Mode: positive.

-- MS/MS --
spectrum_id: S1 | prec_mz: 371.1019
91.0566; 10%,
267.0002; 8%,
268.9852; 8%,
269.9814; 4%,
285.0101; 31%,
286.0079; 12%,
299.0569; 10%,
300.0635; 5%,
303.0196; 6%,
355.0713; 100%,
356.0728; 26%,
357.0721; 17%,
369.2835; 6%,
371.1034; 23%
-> Likely siloxane background ion. (p = 0.95). Eluted at 465 s.

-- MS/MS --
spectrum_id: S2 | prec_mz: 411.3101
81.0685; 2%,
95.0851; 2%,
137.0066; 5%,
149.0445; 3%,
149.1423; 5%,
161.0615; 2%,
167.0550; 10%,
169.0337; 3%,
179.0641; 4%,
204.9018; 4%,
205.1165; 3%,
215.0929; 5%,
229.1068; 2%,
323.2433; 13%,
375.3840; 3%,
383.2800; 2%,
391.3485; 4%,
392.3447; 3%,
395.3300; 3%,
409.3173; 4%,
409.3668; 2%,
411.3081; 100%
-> Losses from the precursor: C2H4 to 383.2800. By mass alone: 95.0851 C7H11+. Eluted at 465 s.

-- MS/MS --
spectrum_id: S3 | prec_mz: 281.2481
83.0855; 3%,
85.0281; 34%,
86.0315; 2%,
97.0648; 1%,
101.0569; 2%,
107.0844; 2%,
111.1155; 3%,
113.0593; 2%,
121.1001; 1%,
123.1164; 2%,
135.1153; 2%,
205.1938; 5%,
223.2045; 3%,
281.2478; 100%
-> Ion C18H33O2+, likely [M+H]+ of C18H32O2; structure open. (p = 0.82). Eluted at 466 s.
Chance of each structure for C18H32O2 [M+H]+: 14% CCCCCCCCCCCCC1CC(=O)C=C(C)O1 (in silico); 4% 5,5-dihexylcyclohexane-1,3-dione, CCCCCCC1(CCCCCC)CC(=O)CC(=O)C1; 82% other
Peak formulas, by exact mass: 83.0855 C6H11+; 85.0281 C4H5O2+; 97.0648 C6H9O+; 107.0844 C8H11+; 113.0593 C6H9O2+; 121.1001 C9H13+; 123.1164 C9H15+; 205.1938 C15H25+; 223.2045 C15H27O+; 281.2478 C18H33O2+ precursor

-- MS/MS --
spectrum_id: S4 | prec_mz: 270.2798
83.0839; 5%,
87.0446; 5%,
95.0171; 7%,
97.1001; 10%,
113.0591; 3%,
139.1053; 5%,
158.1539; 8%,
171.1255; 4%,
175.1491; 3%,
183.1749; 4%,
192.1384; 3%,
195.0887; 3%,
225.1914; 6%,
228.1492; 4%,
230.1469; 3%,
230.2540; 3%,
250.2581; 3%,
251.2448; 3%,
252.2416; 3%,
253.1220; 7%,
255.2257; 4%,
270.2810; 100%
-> By mass alone: 158.1539 C9H20NO+, 97.1001 C7H13+. Eluted at 466 s.

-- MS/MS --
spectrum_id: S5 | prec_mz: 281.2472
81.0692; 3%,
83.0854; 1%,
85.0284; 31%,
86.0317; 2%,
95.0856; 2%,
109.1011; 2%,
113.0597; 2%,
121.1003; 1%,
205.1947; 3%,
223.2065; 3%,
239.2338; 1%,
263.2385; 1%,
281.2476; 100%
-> Ion C18H33O2+, likely [M+H]+ of C18H32O2; structure open. (p = 0.83). Eluted at 467 s.
Chance of each structure for C18H32O2 [M+H]+: 14% CCCCCCCCCCCCC1CC(=O)C=C(C)O1 (in silico); 4% 5,5-dihexylcyclohexane-1,3-dione, CCCCCCC1(CCCCCC)CC(=O)CC(=O)C1; 82% other
Peak formulas, by exact mass: 81.0692 C6H9+; 83.0854 C6H11+; 85.0284 C4H5O2+; 95.0856 C7H11+; 109.1011 C8H13+; 113.0597 C6H9O2+; 121.1003 C9H13+; 205.1947 C15H25+; 223.2065 C15H27O+; 281.2476 C18H33O2+ precursor

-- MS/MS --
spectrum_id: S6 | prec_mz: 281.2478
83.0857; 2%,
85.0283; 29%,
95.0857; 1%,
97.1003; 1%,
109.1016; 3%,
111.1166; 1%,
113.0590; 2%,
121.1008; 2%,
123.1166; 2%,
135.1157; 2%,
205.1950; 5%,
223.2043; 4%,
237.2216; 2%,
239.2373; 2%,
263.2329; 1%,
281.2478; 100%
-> Ion C18H33O2+, likely [M+H]+ of C18H32O2; structure open. (p = 0.83). Eluted at 468 s.
Chance of each structure for C18H32O2 [M+H]+: 14% CCCCCCCCCCCCC1CC(=O)C=C(C)O1 (in silico); 4% 5,5-dihexylcyclohexane-1,3-dione, CCCCCCC1(CCCCCC)CC(=O)CC(=O)C1; 82% other
Peak formulas, by exact mass: 83.0857 C6H11+; 85.0283 C4H5O2+; 95.0857 C7H11+; 97.1003 C7H13+; 109.1016 C8H13+; 111.1166 C8H15+; 113.0590 C6H9O2+; 121.1008 C9H13+; 123.1166 C9H15+; 135.1157 C10H15+; 205.1950 C15H25+; 223.2043 C15H27O+; 237.2216 C16H29O+; 239.2373 C16H31O+; 281.2478 C18H33O2+ precursor

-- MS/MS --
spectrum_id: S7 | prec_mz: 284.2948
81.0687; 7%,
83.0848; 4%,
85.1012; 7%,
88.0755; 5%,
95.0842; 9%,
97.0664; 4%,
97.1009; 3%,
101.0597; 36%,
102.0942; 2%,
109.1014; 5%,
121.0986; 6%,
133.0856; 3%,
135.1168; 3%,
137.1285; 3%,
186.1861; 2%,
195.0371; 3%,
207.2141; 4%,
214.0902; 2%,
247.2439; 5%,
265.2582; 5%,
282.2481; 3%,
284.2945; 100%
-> Ion C18H38NO+, likely [M+H]+ of C18H37NO; structure open. Eluted at 471 s.

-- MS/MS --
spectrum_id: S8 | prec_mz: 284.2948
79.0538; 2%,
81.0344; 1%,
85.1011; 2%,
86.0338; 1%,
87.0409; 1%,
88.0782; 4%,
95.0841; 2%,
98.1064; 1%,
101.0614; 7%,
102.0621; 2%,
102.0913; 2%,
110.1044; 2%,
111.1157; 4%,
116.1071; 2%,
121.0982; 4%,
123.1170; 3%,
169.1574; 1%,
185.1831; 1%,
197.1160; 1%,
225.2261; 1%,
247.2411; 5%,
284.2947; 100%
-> Ion formula probably C18H38NO+. Eluted at 473 s.

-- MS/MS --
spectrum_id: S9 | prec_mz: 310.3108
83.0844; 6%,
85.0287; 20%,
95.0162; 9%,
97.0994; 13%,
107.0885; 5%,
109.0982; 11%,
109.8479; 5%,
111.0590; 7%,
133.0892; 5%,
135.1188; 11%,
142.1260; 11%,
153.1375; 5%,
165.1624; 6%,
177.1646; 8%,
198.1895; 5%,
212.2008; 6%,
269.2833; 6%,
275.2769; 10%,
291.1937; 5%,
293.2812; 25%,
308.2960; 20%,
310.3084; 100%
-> Ion formula probably C20H40NO+. Eluted at 475 s.

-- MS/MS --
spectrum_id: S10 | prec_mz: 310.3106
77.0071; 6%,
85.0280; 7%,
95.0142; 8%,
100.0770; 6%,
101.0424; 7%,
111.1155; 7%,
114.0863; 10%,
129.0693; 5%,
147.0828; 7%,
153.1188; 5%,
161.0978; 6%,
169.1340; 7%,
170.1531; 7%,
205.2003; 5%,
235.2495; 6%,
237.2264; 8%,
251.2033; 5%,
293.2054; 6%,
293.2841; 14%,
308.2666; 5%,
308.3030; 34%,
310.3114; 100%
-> Ion formula probably C20H40NO+. Eluted at 476 s.

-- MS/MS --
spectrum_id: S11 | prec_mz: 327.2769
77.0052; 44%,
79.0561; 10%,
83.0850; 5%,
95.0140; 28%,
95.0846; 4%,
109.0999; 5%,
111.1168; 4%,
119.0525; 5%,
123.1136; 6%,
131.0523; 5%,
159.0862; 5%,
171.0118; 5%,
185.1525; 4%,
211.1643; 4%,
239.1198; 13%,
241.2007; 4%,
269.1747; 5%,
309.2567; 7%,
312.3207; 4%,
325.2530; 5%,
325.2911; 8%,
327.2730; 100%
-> By mass alone: 111.1168 C8H15+, 95.0846 C7H11+, 83.0850 C6H11+. Eluted at 479 s.

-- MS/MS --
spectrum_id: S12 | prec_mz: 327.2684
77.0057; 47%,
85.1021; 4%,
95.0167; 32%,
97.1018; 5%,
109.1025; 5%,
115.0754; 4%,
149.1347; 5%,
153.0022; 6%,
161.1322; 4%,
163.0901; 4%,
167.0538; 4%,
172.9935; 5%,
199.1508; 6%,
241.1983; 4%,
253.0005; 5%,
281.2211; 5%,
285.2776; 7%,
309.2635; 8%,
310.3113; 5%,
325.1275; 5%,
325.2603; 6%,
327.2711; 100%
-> By mass alone: 161.1322 C12H17+, 115.0754 C6H11O2+, 97.1018 C7H13+. Eluted at 484 s.

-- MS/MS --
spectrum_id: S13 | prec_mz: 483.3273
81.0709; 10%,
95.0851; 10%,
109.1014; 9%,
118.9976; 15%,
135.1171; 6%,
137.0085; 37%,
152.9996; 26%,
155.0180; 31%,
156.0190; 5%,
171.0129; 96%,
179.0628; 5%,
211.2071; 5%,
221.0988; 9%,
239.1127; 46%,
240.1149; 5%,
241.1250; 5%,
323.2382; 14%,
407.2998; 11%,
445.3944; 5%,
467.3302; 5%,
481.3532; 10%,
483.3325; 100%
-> By mass alone: 135.1171 C10H15+, 109.1014 C8H13+, 95.0851 C7H11+. Eluted at 484 s.

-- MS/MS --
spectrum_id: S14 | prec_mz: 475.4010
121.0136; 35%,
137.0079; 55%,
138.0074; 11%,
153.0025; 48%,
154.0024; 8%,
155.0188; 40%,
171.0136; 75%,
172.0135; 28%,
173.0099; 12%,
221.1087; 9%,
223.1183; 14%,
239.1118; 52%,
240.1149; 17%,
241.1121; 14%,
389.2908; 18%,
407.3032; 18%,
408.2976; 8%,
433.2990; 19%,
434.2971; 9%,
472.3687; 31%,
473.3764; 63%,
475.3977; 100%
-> Unassigned. Eluted at 487 s.

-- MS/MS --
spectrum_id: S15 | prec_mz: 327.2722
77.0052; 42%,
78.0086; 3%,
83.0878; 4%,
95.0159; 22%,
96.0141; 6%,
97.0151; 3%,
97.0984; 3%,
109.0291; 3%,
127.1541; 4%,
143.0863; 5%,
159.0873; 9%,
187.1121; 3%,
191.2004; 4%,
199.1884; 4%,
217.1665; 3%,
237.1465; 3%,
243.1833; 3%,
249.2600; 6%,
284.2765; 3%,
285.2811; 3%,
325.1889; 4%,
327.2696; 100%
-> By mass alone: 109.0291 C6H5O2+. Eluted at 489 s.

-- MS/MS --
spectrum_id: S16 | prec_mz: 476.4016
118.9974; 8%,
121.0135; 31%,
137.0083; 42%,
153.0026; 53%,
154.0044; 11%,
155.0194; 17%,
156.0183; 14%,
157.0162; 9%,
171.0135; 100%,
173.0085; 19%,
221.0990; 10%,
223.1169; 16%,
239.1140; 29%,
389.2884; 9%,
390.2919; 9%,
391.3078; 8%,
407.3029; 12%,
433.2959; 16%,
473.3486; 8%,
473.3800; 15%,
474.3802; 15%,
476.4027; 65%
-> By mass alone: 173.0085 C6H5O6+. Eluted at 490 s.

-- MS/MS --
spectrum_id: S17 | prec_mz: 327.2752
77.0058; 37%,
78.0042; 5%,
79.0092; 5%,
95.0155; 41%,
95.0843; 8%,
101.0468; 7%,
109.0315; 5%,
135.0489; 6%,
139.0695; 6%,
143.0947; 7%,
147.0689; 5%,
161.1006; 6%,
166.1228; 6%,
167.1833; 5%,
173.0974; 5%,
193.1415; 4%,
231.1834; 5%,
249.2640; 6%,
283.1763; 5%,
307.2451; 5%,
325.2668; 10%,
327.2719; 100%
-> By mass alone: 166.1228 C10H16NO+. Eluted at 491 s.

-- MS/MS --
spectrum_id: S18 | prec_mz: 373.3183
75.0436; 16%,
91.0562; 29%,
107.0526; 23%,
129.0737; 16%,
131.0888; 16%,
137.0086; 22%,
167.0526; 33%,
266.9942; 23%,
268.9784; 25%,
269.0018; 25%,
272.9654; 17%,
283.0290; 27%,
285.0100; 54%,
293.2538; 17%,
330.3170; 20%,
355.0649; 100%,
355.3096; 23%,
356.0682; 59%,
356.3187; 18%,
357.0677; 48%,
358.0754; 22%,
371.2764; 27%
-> By mass alone: 75.0436 C3H7O2+. Eluted at 491 s.

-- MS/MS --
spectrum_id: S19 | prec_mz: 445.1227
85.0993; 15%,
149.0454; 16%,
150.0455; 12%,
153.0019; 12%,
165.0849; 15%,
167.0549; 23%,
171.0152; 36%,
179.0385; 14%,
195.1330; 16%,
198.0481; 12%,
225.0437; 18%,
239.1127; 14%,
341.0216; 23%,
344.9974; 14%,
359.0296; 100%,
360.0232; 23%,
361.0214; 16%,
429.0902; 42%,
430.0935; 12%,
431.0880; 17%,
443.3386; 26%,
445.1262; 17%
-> Likely siloxane background ion. A better scan would help confirm this. (p = 0.93). Eluted at 492 s.

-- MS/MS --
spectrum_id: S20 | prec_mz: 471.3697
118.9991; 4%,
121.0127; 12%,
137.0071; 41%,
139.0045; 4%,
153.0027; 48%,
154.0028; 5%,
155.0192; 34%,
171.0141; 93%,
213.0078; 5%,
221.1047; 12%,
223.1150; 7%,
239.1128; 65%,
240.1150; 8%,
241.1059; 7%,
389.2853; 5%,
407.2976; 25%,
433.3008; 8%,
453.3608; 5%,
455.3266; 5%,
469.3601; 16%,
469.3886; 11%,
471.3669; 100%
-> Ion formula probably C27H51O6+. A better scan would help confirm this. Much of the strong signal is not assigned to this ion. Eluted at 492 s.

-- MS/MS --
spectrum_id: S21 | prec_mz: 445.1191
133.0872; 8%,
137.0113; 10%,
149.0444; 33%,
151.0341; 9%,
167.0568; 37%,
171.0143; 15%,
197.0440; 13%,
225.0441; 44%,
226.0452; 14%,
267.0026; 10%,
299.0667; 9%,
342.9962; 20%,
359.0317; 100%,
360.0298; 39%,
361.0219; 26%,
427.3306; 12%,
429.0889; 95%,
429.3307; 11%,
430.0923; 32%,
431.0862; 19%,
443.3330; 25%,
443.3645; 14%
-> Likely siloxane background ion. (p = 0.95). Eluted at 494 s.

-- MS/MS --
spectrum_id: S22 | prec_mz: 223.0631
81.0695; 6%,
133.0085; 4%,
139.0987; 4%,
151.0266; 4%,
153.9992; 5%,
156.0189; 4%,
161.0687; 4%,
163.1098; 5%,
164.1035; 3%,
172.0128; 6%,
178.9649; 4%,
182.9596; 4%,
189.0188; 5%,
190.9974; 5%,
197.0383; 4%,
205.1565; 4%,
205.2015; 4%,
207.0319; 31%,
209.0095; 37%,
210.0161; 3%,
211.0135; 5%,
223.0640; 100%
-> Ion formula probably C9H19S3+. A better scan would help confirm this. Eluted at 495 s.

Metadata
Acquired on: maXis
Study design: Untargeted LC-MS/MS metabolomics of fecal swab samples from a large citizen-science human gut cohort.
Run type: blank
Title: AmericanGut3K dataset
